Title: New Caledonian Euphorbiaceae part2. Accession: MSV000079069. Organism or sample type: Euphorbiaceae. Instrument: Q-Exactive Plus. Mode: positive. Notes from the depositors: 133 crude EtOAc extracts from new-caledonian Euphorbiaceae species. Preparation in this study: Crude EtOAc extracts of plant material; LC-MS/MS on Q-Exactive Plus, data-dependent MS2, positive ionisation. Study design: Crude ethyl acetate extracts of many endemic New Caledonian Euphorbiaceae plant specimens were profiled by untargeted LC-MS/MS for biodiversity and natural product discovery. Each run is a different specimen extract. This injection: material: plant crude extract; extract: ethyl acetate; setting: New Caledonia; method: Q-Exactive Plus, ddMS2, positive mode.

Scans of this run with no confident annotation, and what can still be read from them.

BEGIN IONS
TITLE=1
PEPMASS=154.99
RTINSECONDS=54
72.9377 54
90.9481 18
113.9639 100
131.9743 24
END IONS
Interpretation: Reads as inorganic or metal-containing ion.

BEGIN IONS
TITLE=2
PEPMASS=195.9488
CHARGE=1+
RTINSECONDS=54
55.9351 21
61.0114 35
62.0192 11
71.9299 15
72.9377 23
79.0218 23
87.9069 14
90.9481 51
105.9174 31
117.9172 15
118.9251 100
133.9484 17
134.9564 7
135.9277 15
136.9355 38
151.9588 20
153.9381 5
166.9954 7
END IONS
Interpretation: Reads as inorganic or metal-containing ion.

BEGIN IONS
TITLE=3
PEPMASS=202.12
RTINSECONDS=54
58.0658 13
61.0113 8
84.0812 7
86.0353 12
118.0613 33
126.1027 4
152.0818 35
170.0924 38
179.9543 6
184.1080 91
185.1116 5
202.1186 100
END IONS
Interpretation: Low-mass fragments fit 170.0924 C7H12N3O2+, 84.0812 C5H10N+. No formula scored well. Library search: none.

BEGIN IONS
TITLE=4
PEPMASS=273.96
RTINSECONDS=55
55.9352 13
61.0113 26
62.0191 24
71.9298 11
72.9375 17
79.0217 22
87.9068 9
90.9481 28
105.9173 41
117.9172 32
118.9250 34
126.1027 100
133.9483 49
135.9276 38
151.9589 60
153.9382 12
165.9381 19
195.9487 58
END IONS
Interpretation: Reads as inorganic or metal-containing ion.

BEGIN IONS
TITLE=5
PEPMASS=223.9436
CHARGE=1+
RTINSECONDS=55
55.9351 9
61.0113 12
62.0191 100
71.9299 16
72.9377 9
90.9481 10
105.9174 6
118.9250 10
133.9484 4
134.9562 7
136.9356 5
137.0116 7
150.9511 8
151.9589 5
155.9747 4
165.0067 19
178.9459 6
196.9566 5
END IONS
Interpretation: Reads as inorganic or metal-containing ion.

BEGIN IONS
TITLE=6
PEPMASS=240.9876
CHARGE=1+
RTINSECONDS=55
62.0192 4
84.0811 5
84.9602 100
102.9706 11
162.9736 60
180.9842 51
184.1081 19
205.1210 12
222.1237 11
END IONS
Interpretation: Reads as inorganic or metal-containing ion.

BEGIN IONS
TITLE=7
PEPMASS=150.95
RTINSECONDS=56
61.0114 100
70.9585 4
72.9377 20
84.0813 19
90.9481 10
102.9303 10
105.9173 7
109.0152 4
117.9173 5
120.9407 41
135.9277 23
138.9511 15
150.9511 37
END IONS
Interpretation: Reads as inorganic or metal-containing ion.

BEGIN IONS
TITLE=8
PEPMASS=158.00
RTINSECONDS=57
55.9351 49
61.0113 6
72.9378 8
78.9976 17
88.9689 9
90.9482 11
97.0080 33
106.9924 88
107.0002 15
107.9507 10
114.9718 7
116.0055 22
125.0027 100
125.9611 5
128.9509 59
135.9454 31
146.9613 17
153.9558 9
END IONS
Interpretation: Reads as inorganic or metal-containing ion.

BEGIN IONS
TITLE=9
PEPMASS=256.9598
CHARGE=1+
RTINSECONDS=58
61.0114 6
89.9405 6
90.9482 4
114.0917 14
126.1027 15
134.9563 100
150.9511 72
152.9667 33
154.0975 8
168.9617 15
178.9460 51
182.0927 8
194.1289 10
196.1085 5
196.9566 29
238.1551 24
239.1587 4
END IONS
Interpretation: Reads as inorganic or metal-containing ion.

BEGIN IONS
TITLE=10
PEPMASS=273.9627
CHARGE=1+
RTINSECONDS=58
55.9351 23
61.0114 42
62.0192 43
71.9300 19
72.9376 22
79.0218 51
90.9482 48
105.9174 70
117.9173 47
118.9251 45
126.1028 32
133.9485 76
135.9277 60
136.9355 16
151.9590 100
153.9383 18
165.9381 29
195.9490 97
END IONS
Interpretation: Reads as inorganic or metal-containing ion.

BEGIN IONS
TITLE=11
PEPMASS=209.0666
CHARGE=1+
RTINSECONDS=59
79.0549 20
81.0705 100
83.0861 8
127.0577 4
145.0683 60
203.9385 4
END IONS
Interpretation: No formula scored well. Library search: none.

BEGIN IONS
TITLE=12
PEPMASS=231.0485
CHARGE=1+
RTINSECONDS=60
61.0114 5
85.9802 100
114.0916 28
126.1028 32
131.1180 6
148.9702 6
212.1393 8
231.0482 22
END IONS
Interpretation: Reads as inorganic or metal-containing ion. This scan alone may not settle the call.

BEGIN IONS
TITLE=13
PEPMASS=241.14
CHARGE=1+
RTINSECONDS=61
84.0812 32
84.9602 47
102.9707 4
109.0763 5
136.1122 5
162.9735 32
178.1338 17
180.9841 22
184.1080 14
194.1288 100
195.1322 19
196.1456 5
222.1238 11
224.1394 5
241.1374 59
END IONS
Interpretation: No formula scored well. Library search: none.

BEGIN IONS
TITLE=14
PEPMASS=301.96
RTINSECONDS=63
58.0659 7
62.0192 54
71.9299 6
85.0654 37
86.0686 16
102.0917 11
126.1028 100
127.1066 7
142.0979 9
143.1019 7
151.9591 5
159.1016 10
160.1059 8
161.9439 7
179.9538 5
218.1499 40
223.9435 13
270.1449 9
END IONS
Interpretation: Reads as inorganic or metal-containing ion. This scan alone may not settle the call.

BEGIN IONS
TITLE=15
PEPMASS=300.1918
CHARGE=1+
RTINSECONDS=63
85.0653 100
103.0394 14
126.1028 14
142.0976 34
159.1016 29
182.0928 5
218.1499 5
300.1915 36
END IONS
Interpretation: Low-mass fragments fit 159.1016 C8H15O3+, 142.0976 C6H12N3O+, 126.1028 C6H12N3+, 103.0394 C4H7O3+, 85.0653 C5H9O+. No formula scored well. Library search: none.

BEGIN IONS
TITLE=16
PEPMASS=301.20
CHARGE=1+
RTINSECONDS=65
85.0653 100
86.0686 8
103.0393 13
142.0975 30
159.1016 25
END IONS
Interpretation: Low-mass fragments fit 159.1016 C8H15O3+, 142.0975 C6H12N3O+, 103.0393 C4H7O3+, 85.0653 C5H9O+. No formula scored well. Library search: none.

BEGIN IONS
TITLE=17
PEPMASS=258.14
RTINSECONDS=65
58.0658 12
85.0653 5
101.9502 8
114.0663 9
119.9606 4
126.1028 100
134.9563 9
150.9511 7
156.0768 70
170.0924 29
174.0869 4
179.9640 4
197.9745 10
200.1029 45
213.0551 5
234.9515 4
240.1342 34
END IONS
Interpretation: Low-mass fragments fit 126.1028 C6H12N3+, 114.0663 C4H8N3O+. No formula scored well. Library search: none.

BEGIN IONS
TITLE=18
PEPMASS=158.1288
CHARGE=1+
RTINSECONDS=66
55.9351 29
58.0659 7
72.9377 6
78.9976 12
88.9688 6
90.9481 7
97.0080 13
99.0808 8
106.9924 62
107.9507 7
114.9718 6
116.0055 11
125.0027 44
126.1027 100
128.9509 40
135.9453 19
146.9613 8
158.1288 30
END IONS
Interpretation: Low-mass fragments fit 126.1027 C6H12N3+, 99.0808 C6H11O+. No formula scored well. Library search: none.

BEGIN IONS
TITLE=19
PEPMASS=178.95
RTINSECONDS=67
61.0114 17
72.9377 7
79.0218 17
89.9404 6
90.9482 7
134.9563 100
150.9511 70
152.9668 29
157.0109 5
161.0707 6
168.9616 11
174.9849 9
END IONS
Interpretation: Reads as inorganic or metal-containing ion.

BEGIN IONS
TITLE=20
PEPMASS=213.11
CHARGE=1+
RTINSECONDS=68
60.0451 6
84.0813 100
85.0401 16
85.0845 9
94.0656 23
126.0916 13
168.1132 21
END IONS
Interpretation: Low-mass fragments fit 168.1132 C8H14N3O+, 94.0656 C6H8N+, 84.0813 C5H10N+. No formula scored well. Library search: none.

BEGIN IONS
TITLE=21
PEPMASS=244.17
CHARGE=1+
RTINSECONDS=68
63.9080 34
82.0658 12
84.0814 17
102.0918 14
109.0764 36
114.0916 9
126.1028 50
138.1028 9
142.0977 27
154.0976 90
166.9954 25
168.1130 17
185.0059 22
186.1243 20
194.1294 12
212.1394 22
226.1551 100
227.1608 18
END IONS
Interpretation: Low-mass fragments fit 114.0916 C6H12NO+, 84.0814 C5H10N+, 82.0658 C5H8N+. No formula scored well. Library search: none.

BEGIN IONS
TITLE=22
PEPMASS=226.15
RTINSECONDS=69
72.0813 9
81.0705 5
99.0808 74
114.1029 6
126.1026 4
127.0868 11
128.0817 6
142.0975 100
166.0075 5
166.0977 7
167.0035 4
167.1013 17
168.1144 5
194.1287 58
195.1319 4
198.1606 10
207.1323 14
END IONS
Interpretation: No formula scored well. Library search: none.

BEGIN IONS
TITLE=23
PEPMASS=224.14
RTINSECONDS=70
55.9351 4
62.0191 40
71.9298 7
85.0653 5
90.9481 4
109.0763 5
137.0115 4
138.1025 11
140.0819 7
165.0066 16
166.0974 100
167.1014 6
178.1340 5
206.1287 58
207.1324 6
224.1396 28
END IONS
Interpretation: Low-mass fragments fit 166.0974 C8H12N3O+, 140.0819 C6H10N3O+, 138.1025 C7H12N3+. No formula scored well. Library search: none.

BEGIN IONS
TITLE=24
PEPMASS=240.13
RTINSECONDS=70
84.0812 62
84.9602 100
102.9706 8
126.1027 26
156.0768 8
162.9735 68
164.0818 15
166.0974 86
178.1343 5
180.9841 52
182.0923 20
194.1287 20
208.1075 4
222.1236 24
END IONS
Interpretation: No formula scored well. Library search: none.

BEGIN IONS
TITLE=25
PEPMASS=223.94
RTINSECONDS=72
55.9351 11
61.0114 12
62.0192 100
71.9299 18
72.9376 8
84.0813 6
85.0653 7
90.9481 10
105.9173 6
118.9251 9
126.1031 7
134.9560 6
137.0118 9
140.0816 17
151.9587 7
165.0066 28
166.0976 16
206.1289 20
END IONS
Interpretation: Reads as inorganic or metal-containing ion. This scan alone may not settle the call.
